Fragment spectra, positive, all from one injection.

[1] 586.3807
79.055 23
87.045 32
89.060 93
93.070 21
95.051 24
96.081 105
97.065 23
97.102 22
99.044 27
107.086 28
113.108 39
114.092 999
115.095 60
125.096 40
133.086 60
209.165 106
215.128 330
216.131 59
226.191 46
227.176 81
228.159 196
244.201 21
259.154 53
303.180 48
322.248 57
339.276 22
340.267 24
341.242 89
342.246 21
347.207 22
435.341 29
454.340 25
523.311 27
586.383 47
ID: Best ion formula, uncertain: C27H56NO12+. This scan alone may not settle the call. Eluted at 208 s.
Fragment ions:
- 586.383 precursor
- 303.180 C15H27O6+
- 259.154 C13H23O5+
- 228.159 C12H22NO3+
- 215.128 C11H19O4+
- 125.096 C8H13O+
- 89.060 C4H9O2+

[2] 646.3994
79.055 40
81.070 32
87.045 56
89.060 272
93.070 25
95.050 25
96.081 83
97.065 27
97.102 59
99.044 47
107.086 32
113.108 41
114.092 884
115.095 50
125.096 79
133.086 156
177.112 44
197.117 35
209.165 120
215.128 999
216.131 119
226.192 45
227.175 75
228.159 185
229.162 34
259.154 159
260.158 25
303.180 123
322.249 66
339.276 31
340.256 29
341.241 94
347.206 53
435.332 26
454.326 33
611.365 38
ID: The ion is C29H60NO14+. This scan alone may not settle the call. Eluted at 212 s.
Fragment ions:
- 347.206 C17H31O7+
- 303.180 C15H27O6+
- 259.154 C13H23O5+
- 228.159 C12H22NO3+
- 215.128 C11H19O4+
- 177.112 C8H17O4+
- 125.096 C8H13O+
- 99.044 C5H7O2+
- 97.102 C7H13+
- 89.060 C4H9O2+
- 87.045 C4H7O2+
- 79.055 C6H7+

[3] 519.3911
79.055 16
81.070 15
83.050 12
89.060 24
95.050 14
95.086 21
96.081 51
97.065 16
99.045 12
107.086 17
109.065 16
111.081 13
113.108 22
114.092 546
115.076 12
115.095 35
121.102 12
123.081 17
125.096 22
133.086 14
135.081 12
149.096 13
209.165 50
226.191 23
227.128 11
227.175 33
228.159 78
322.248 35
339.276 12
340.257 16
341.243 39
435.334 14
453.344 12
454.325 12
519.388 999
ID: Low-mass fragments fit 114.092 C6H12NO+, 96.081 C6H10N+. Eluted at 213 s.

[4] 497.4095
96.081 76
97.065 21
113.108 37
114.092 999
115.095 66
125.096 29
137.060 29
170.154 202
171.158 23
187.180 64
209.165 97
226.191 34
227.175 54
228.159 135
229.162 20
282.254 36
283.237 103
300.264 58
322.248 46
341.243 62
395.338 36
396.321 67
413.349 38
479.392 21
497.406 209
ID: Low-mass fragments fit 114.092 C6H12NO+, 96.081 C6H10N+. Eluted at 213 s.

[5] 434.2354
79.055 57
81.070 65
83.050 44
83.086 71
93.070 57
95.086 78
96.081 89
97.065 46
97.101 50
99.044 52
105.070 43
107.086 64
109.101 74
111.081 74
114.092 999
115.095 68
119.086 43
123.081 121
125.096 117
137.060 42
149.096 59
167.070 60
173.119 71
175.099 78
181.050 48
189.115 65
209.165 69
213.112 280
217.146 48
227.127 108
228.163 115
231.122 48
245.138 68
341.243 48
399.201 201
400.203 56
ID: Precursor loses H2O + NH3 to 399.201. Low-mass fragments fit 123.081 C8H11O+, 114.092 C6H12NO+, 111.081 C7H11O+, 109.101 C8H13+, 107.086 C8H11+, 99.044 C5H7O2+, 97.101 C7H13+, 96.081 C6H10N+, 95.086 C7H11+, 93.070 C7H9+, 83.086 C6H11+, 81.070 C6H9+, 79.055 C6H7+. Eluted at 214 s.

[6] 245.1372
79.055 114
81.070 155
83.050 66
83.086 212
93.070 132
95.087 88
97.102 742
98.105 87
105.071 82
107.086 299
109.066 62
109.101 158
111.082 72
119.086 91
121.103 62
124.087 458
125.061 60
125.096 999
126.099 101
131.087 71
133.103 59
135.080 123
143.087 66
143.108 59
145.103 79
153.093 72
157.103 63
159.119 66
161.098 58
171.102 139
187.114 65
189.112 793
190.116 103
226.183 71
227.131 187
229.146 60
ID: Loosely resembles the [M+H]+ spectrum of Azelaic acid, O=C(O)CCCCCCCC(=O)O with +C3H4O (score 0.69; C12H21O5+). Tentative formulas, best first: C12H21O5+, score 0.15. Low-mass fragments fit 124.087 C6H10N3+, 119.086 C9H11+, 109.101 C8H13+, 107.086 C8H11+, 97.102 C7H13+, 93.070 C7H9+, 83.086 C6H11+, 81.070 C6H9+, 79.055 C6H7+. Eluted at 215 s.

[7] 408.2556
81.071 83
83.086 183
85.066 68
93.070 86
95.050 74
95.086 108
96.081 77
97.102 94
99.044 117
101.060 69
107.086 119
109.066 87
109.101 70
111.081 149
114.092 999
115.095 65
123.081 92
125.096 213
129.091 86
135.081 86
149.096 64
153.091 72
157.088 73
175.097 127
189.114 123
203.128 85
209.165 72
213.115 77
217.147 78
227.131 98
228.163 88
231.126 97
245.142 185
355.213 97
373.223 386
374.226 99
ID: Low-mass fragments fit 135.081 C9H11O+, 123.081 C8H11O+, 114.092 C6H12NO+, 111.081 C7H11O+, 109.101 C8H13+, 107.086 C8H11+, 101.060 C5H9O2+, 99.044 C5H7O2+, 97.102 C7H13+, 96.081 C6H10N+, 95.086 C7H11+, 95.050 C6H7O+, 93.070 C7H9+, 83.086 C6H11+. Eluted at 217 s.

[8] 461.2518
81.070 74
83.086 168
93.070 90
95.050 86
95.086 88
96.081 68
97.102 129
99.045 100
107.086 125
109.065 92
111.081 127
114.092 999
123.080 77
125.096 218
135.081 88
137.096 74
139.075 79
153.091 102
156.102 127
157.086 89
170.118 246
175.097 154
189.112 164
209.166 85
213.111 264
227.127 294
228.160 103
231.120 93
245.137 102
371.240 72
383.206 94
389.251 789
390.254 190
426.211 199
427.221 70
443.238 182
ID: Low-mass fragments fit 157.086 C8H13O3+, 137.096 C9H13O+, 135.081 C9H11O+, 125.096 C8H13O+, 114.092 C6H12NO+, 111.081 C7H11O+, 109.065 C7H9O+, 107.086 C8H11+, 99.045 C5H7O2+, 97.102 C7H13+, 96.081 C6H10N+, 95.086 C7H11+, 95.050 C6H7O+, 93.070 C7H9+, 83.086 C6H11+, 81.070 C6H9+. Eluted at 218 s.

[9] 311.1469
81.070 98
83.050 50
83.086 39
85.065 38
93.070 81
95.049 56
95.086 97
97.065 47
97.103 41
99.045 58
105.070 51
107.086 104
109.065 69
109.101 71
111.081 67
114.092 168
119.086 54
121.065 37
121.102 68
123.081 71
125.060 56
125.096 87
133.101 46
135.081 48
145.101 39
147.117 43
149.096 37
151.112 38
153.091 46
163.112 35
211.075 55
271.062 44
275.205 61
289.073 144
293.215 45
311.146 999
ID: The ion is C14H24NaO6+. Another ion of the same compound would help confirm this. Eluted at 218 s.
Fragment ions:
- 311.146 precursor
- 163.112 C11H15O+
- 153.091 C9H13O2+
- 151.112 C10H15O+
- 149.096 C10H13O+
- 147.117 C11H15+
- 145.101 C11H13+
- 135.081 C9H11O+
- 125.096 C8H13O+
- 125.060 C7H9O2+
- 123.081 C8H11O+
- 121.102 C9H13+
- 121.065 C8H9O+
- 119.086 C9H11+
- 111.081 C7H11O+
- 109.101 C8H13+
- 109.065 C7H9O+
- 107.086 C8H11+
- 105.070 C8H9+
- 99.045 C5H7O2+
- 97.065 C6H9O+
- 95.086 C7H11+
- 95.049 C6H7O+
- 93.070 C7H9+
- 85.065 C5H9O+
- 83.086 C6H11+
- 83.050 C5H7O+
- 81.070 C6H9+

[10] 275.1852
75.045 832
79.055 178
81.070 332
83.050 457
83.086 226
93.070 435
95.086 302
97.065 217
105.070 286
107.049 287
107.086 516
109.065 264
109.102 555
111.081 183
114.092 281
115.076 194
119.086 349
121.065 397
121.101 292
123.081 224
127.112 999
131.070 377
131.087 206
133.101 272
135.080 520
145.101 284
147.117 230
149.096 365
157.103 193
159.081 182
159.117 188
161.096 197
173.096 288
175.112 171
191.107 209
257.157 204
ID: Low-mass fragments fit 115.076 C6H11O2+, 114.092 C6H12NO+, 111.081 C7H11O+, 109.102 C8H13+, 105.070 C8H9+, 97.065 C6H9O+, 95.086 C7H11+, 93.070 C7H9+, 83.086 C6H11+, 83.050 C5H7O+, 81.070 C6H9+, 79.055 C6H7+, 75.045 C3H7O2+. Eluted at 220 s.

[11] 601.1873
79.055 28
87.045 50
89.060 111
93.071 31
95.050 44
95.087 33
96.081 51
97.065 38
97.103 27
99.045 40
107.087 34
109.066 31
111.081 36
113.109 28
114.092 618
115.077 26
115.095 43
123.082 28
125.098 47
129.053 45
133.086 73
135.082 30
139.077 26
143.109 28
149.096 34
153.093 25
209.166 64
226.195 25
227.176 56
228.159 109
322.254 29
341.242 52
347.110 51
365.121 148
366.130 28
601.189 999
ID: Best ion formula, uncertain: C28H34NaO13+. This scan alone may not settle the call. Eluted at 222 s.

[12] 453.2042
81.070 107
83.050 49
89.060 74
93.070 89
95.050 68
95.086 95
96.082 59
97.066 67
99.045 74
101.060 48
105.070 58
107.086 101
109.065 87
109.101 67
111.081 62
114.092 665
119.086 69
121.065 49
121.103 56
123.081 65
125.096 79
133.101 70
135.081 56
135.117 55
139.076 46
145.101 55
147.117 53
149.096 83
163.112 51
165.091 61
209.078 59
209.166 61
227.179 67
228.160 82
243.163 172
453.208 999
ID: Tentative formulas, best first: C22H33N2O6S+, score 0.20. Low-mass fragments fit 149.096 C10H13O+, 147.117 C11H15+, 145.101 C11H13+, 135.117 C10H15+, 135.081 C9H11O+, 125.096 C8H13O+, 123.081 C8H11O+, 121.065 C8H9O+, 119.086 C9H11+, 114.092 C6H12NO+, 111.081 C7H11O+, 109.101 C8H13+, 109.065 C7H9O+, 107.086 C8H11+, 105.070 C8H9+, 101.060 C5H9O2+, 99.045 C5H7O2+, 95.086 C7H11+, 95.050 C6H7O+, 93.070 C7H9+, 89.060 C4H9O2+, 83.050 C5H7O+, 81.070 C6H9+. Eluted at 231 s.

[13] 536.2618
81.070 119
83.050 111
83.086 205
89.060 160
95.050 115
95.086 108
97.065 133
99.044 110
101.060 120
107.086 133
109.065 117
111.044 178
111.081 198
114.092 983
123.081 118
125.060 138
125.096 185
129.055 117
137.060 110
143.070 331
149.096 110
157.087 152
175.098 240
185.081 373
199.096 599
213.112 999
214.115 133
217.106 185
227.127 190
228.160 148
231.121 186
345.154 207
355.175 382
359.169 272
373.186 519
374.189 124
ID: Low-mass fragments fit 123.081 C8H11O+, 114.092 C6H12NO+, 111.081 C7H11O+, 111.044 C6H7O2+, 109.065 C7H9O+, 107.086 C8H11+, 101.060 C5H9O2+, 99.044 C5H7O2+, 97.065 C6H9O+, 95.086 C7H11+, 95.050 C6H7O+, 89.060 C4H9O2+, 83.086 C6H11+, 83.050 C5H7O+, 81.070 C6H9+. Eluted at 233 s.

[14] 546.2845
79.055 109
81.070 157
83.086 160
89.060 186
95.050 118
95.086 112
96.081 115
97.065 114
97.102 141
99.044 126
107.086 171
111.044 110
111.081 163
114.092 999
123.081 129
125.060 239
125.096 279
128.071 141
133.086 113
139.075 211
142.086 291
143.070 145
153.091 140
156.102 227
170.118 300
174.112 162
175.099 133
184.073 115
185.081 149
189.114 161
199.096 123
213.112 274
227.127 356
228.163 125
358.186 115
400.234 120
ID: Low-mass fragments fit 123.081 C8H11O+, 114.092 C6H12NO+, 111.081 C7H11O+, 111.044 C6H7O2+, 107.086 C8H11+, 99.044 C5H7O2+, 97.102 C7H13+, 97.065 C6H9O+, 96.081 C6H10N+, 95.086 C7H11+, 95.050 C6H7O+, 89.060 C4H9O2+, 83.086 C6H11+, 81.070 C6H9+, 79.055 C6H7+. Eluted at 237 s.

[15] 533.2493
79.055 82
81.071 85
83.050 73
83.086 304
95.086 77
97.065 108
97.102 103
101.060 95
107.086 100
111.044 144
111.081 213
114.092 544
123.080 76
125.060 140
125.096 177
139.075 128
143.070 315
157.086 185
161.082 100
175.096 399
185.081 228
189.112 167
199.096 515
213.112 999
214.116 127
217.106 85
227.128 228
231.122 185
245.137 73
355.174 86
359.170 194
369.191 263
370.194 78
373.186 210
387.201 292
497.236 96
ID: Tentative formulas, best first: C27H37N2O9+, score 0.35. Low-mass fragments fit 125.096 C8H13O+, 114.092 C6H12NO+, 111.081 C7H11O+, 111.044 C6H7O2+, 107.086 C8H11+, 101.060 C5H9O2+, 97.102 C7H13+, 97.065 C6H9O+, 95.086 C7H11+, 83.086 C6H11+, 83.050 C5H7O+, 81.071 C6H9+, 79.055 C6H7+. Eluted at 243 s.

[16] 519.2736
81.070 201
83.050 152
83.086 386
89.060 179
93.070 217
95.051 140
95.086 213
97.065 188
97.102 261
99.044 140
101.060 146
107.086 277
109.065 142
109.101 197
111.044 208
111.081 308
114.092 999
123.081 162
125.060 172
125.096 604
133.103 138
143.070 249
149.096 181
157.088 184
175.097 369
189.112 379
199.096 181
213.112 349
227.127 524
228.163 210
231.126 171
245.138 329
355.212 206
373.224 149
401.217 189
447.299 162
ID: Low-mass fragments fit 125.096 C8H13O+, 125.060 C7H9O2+, 114.092 C6H12NO+, 111.081 C7H11O+, 111.044 C6H7O2+, 109.101 C8H13+, 109.065 C7H9O+, 107.086 C8H11+, 101.060 C5H9O2+, 99.044 C5H7O2+, 97.102 C7H13+, 97.065 C6H9O+, 95.086 C7H11+, 93.070 C7H9+, 89.060 C4H9O2+, 83.086 C6H11+, 83.050 C5H7O+, 81.070 C6H9+. Eluted at 246 s.

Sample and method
Source given for the study: environmental samples
Mass spectrometer: Q Exactive
Preparation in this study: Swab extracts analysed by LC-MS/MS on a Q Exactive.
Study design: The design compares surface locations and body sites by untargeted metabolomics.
Sample metadata: material: car surface swab
Data set: MS Human habitat Group 3
Tags: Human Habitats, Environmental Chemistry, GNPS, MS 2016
